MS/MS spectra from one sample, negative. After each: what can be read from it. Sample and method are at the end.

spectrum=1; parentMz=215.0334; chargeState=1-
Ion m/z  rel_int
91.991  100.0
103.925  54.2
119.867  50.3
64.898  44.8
Reads as inorganic or metal-containing ion. Eluted at 477 s. Collision energy 53.

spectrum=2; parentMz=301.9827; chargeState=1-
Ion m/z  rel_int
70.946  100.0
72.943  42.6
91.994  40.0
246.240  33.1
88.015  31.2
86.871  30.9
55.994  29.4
Reads as inorganic or metal-containing ion. A better scan would help confirm this. Eluted at 565 s. Collision energy 53.

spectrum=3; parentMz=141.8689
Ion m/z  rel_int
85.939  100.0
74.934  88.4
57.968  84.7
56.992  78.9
Reads as inorganic or metal-containing ion. Eluted at 1328 s. Collision energy 53.

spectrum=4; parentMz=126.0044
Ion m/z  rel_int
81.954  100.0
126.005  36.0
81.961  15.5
Reads as inorganic or metal-containing ion. Eluted at 654 s. Collision energy 53.

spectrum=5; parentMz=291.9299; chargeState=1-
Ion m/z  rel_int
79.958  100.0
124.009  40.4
Reads as inorganic or metal-containing ion. Eluted at 654 s. Collision energy 53.

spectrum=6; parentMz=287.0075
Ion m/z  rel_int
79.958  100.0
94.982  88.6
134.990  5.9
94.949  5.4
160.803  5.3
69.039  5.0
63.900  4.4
Reads as inorganic or metal-containing ion. Eluted at 431 s. Collision energy 53.

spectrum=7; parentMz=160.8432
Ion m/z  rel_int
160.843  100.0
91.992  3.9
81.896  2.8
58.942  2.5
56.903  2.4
Reads as inorganic or metal-containing ion. Eluted at 1231 s. Collision energy 53.

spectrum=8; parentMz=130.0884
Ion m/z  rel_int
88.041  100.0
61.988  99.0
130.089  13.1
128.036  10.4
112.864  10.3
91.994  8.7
Precursor loses C3H6 to 88.041. No formula scored well. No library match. The spectrum may be mixed. Eluted at 689 s. Collision energy 53.

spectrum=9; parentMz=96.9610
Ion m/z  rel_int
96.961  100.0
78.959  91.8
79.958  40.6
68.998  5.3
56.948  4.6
Reads as inorganic or metal-containing ion. Eluted at 881 s. Collision energy 53.

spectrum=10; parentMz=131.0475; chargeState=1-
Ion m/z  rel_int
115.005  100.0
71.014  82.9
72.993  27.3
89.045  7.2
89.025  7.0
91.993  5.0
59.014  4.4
Fragments with one fitting formula: 72.993 C2HO3-, 71.014 C3H3O2-. No formula scored well. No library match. Eluted at 724 s. Collision energy 53.

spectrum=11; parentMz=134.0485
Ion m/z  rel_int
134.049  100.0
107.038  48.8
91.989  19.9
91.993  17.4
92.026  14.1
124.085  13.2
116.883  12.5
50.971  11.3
Precursor loses HCN to 107.038. Fragments with one fitting formula: 92.026 C4H2N3-. No formula scored well. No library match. Eluted at 1000 s. Collision energy 53.

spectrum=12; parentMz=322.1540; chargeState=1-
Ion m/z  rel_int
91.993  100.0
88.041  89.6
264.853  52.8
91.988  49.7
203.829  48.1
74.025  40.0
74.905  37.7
Tentative composition C13H25ClN3O4-. Another ion of the same compound would help confirm this. Some main peaks are unassigned, so the spectrum may be mixed. Eluted at 517 s. Collision energy 53.

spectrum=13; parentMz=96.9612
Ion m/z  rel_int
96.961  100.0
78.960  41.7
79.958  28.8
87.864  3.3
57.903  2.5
Reads as inorganic or metal-containing ion. Eluted at 958 s. Collision energy 53.

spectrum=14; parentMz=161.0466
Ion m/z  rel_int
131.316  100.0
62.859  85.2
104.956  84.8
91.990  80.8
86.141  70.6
Tentative composition C7H5N4O-. Another ion of the same compound would help confirm this. The spectrum may be mixed. Eluted at 1305 s. Collision energy 53.

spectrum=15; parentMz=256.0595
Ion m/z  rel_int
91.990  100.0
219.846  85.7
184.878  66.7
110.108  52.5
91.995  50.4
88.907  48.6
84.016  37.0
Reads as inorganic or metal-containing ion. A better scan would help confirm this. Eluted at 545 s. Collision energy 53.

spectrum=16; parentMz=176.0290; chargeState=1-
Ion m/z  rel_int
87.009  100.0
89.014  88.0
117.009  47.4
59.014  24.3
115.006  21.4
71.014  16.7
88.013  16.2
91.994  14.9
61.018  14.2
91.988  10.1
No formula scored well. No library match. Eluted at 467 s. Collision energy 53.

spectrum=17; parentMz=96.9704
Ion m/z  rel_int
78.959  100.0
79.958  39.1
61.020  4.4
Reads as inorganic or metal-containing ion. The spectrum may be mixed. Eluted at 882 s. Collision energy 53.

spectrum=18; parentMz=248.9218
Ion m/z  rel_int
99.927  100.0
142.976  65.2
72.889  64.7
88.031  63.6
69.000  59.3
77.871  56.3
Reads as inorganic or metal-containing ion. Eluted at 1032 s. Collision energy 53.

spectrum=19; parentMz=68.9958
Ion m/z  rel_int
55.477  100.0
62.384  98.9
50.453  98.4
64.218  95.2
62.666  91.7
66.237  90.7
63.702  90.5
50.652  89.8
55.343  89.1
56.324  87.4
Reads as inorganic or metal-containing ion. Eluted at 740 s. Collision energy 53.

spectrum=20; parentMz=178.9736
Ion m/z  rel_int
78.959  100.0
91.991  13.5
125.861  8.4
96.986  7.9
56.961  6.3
Reads as inorganic or metal-containing ion. Eluted at 686 s. Collision energy 53.

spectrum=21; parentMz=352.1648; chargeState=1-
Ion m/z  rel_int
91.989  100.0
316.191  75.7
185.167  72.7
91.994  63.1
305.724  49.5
Tentative composition C14H27ClN3O5-. Another ion of the same compound would help confirm this. Eluted at 526 s. Collision energy 53.

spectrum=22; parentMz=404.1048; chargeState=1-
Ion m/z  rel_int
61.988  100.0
Candidate ion formulas, none certain: C12H22NO14- (61% of fragment height). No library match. Eluted at 664 s. Collision energy 53.

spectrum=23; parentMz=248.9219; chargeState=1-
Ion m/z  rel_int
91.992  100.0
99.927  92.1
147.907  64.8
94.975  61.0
Reads as inorganic or metal-containing ion. Eluted at 1135 s. Collision energy 53.

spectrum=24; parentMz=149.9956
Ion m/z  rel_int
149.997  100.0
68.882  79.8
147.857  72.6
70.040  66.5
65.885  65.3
Reads as inorganic or metal-containing ion. Eluted at 1138 s. Collision energy 53.

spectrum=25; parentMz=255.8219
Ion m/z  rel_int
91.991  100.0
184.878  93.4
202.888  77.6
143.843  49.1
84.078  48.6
Reads as inorganic or metal-containing ion. Eluted at 1186 s. Collision energy 53.

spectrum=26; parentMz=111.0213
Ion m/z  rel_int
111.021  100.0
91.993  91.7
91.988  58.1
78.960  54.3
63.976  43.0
Reads as inorganic or metal-containing ion. Eluted at 1449 s. Collision energy 53.

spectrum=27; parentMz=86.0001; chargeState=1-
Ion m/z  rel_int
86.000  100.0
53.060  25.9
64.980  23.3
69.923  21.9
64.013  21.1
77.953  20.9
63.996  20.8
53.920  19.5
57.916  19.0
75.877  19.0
Reads as inorganic or metal-containing ion. Eluted at 827 s. Collision energy 53.

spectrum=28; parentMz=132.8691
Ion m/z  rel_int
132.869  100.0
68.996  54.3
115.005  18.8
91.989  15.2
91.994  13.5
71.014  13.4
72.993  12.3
No formula scored well. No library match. Eluted at 1311 s. Collision energy 53.

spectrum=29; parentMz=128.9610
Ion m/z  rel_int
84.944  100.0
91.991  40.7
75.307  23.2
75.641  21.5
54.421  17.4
Reads as inorganic or metal-containing ion. A better scan would help confirm this. The spectrum may be mixed. Eluted at 949 s. Collision energy 53.

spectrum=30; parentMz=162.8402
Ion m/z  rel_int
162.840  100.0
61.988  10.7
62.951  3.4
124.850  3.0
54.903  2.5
Reads as inorganic or metal-containing ion. Eluted at 1375 s. Collision energy 53.

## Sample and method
Mass spectrometer: Thermo Q Exactive Orbitrap
Preparation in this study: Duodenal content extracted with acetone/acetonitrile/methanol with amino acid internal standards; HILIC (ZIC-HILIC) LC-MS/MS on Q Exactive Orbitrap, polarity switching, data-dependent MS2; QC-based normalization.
Run type: pooled QC
This injection: chromatography: HILIC; Merck SeQuant ZIC-HILIC (150 x 2.1 mm, 5 µm); material: Duodenum; sample source: Quality Control; treatment group: Quality Control
Study: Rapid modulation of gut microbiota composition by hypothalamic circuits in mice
